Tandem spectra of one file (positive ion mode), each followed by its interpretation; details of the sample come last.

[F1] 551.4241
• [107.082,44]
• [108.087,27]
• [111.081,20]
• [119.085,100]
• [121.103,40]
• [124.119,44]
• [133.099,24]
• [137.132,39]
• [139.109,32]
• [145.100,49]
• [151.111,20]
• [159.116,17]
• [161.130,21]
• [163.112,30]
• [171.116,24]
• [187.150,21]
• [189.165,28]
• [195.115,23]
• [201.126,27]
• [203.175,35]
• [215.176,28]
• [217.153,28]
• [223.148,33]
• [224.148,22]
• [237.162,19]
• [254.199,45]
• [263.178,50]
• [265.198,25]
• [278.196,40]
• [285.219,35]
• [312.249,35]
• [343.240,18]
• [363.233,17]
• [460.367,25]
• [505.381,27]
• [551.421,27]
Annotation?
Tentative composition C40H55O+. Retention time: 11.0 min.

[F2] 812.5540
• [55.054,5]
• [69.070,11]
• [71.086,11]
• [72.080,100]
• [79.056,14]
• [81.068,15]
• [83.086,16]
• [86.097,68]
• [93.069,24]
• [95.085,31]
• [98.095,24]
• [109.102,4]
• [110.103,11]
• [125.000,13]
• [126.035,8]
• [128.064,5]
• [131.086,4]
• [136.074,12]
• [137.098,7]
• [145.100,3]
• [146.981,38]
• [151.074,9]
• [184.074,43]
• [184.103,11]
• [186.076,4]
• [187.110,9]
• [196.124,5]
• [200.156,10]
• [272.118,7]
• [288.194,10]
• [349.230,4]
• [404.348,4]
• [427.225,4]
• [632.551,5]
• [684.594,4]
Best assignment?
Probably PC O-38:7, C46H80NO7P, as [M+Na]+. This ion alone may not settle the call. Retention time: 11.4 min.
Peak assignments: 55.054 = C4H7+; 69.070 = C5H9+; 71.086 = C5H11+; 72.080 = C4H10N+; 83.086 = C6H11+; 86.097 = C5H12N+; 95.085 = C7H11+; 131.086 = C10H11+; 146.981 = C2H5NaO4P+; 187.110 = C11H16NaO+; 288.194 = C16H27NNaO2+; 684.594 = C44H78NO4+

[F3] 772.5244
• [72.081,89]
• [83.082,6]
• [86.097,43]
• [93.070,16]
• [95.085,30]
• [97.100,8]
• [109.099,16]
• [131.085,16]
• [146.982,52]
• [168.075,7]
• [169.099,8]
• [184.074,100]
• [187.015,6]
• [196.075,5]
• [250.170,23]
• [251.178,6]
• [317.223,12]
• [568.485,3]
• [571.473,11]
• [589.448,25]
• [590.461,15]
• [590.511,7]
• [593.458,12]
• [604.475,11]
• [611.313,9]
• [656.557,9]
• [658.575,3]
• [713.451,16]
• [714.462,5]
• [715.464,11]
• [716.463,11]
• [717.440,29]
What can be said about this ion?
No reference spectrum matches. Formula: undetermined. Neutral losses: C4H8 to 716.463, C3H9N to 713.451. Small ions: 131.085 C10H11+, 95.085 C7H11+, 93.070 C7H9+, 86.097 C5H12N+, 72.081 C4H10N+. Retention time: 11.4 min.

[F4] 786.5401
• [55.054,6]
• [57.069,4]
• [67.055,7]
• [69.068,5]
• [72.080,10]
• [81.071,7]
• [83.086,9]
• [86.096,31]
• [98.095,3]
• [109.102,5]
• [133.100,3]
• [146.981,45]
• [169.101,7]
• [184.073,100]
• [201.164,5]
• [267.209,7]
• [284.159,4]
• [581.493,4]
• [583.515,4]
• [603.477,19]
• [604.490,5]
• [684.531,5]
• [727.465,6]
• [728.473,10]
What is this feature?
Tentative composition C44H78NNaO7P+. Retention time: 11.5 min.
Peak assignments: 55.054 = C4H7+; 67.055 = C5H7+; 72.080 = C4H10N+; 81.071 = C6H9+; 83.086 = C6H11+; 86.096 = C5H12N+; 109.102 = C8H13+; 146.981 = C2H5NaO4P+; 169.101 = C13H13+; 201.164 = C15H21+; 727.465 = C41H69NaO7P+; 728.473 = C41H70NaO7P+•

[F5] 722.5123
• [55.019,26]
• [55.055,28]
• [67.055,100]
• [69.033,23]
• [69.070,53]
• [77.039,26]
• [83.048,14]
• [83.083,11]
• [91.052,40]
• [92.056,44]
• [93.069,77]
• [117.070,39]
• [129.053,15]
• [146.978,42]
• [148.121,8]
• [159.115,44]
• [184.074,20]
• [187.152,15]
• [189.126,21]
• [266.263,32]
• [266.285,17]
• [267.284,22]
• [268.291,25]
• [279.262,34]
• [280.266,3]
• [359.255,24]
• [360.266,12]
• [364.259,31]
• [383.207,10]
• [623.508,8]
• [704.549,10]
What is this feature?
Tentative composition C41H73NO7P+. Likely class: Glycerophospholipids. Retention time: 11.7 min.
Peak assignments: 55.019 = C3H3O+; 55.055 = C4H7+; 67.055 = C5H7+; 69.033 = C4H5O+; 69.070 = C5H9+; 77.039 = C6H5+; 93.069 = C7H9+; 117.070 = C9H9+; 266.285 = C18H36N+; 360.266 = C19H39NO3P+; 364.259 = C22H36O4+•

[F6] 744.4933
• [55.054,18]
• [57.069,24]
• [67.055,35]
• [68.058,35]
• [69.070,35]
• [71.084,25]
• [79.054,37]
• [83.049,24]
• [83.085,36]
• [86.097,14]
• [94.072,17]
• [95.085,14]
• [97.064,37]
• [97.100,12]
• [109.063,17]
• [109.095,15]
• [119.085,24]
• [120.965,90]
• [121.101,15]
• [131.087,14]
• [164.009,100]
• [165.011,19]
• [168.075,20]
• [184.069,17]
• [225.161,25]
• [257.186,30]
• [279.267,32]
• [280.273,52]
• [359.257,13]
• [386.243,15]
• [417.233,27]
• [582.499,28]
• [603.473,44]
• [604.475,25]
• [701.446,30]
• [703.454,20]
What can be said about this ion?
Tentative composition C41H72NNaO7P+. Likely class: Glycerophospholipids. A better scan would help confirm this. Retention time: 12.1 min.
Peak assignments: 55.054 = C4H7+; 57.069 = C4H9+; 67.055 = C5H7+; 69.070 = C5H9+; 79.054 = C6H7+; 83.049 = C5H7O+; 83.085 = C6H11+; 95.085 = C7H11+; 97.064 = C6H9O+; 97.100 = C7H13+; 109.063 = C5H10NaO+; 119.085 = C9H11+; 121.101 = C9H13+; 257.186 = C16H26NaO+; 386.243 = C18H38NNaO4P+; 703.454 = C38H67NNaO7P+•

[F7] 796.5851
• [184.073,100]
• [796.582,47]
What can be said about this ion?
Likely formula C45H82NO8P ([M+H]+, ion C45H83NO8P+). Likely class: Glycerophospholipids. A better scan would help confirm this. Retention time: 12.2 min.

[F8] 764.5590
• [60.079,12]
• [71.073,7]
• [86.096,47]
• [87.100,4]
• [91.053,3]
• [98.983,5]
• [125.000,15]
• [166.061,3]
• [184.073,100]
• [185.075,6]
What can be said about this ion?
Probably PC O-36:6, C44H78NO7P, as [M+H]+. Retention time: 12.5 min.
Peak assignments: 86.096 = C5H12N+; 125.000 = C2H6O4P+

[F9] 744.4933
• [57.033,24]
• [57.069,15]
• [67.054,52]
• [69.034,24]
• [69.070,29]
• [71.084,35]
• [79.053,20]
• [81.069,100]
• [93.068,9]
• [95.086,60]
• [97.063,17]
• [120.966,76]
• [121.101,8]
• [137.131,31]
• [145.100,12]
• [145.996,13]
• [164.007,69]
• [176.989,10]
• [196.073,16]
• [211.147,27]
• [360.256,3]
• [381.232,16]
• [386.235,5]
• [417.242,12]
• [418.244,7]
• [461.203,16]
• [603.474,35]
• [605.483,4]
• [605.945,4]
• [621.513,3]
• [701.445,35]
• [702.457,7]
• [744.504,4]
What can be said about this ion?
Tentative composition C41H72NNaO7P+. Likely class: Glycerophospholipids. A better scan would help confirm this. Retention time: 12.8 min.
Peak assignments: 57.033 = C3H5O+; 57.069 = C4H9+; 67.054 = C5H7+; 69.034 = C4H5O+; 69.070 = C5H9+; 95.086 = C7H11+; 97.063 = C4H10NaO+; 121.101 = C9H13+; 211.147 = C16H19+; 461.203 = C23H35NaO6P+; 603.474 = C39H64NaO3+

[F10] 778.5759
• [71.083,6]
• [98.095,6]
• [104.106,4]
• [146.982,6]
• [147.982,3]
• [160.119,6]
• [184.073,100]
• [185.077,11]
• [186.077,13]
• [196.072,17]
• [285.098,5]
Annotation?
Likely formula C45H80NO7P ([M+H]+, ion C45H81NO7P+). Retention time: 13.8 min.
Peak assignments: 98.095 = C6H12N+; 196.072 = C6H15NO4P+

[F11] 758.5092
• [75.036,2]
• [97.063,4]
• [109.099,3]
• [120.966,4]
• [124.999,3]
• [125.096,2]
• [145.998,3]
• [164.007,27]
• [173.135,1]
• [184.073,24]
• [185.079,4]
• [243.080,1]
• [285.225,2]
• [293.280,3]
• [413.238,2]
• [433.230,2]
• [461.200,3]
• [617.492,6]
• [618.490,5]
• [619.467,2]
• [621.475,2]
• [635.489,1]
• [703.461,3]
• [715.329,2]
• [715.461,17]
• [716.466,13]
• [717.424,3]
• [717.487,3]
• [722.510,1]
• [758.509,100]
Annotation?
Tentative composition C42H74NNaO7P+. Likely class: Glycerophospholipids. Retention time: 14.2 min.
Peak assignments: 97.063 = C4H10NaO+; 125.096 = C8H13O+; 145.998 = C2H6NNaO3P+; 164.007 = C2H8NNaO4P+; 185.079 = C7H14NaO4+; 243.080 = C18H11O+; 293.280 = C18H38NaO+; 716.466 = C39H68NNaO7P+; 717.487 = C42H70O7P+; 758.509 = C42H74NNaO7P+ (precursor)

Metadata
Organism or sample type: Tunicata
Acquired on: 6545 Q-TOF LC/MS
Preparation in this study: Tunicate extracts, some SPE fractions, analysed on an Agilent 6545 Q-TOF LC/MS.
Method: Agilent 6545 Q-TOF LC/MS
Material: tunicate
Title: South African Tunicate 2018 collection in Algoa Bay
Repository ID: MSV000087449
